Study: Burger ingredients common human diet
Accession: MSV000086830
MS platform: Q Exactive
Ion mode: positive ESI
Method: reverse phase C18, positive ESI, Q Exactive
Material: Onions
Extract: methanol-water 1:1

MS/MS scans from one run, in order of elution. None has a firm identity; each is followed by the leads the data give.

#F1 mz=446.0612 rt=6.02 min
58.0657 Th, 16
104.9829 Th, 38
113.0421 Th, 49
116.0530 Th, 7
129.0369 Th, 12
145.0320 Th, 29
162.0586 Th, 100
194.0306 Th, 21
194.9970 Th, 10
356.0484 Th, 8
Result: By mass alone: 58.0657 C3H8N+.

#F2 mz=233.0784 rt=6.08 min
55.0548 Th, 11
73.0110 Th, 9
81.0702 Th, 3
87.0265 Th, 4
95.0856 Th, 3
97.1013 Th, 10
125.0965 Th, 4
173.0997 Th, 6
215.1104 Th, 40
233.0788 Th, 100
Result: The ion is C11H14NaO4+. Another ion of the same compound would help confirm this.

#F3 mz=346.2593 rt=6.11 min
60.0449 Th, 100 C2H6NO+
142.1227 Th, 3
155.1067 Th, 2
160.1334 Th, 19 C8H18NO2+
173.1174 Th, 3
196.1332 Th, 3
211.1331 Th, 9
293.2110 Th, 3
346.2593 Th, 27 C18H36NO5+ (precursor)
Result: Best ion formula, uncertain: C18H36NO5+. Another ion of the same compound would help confirm this.
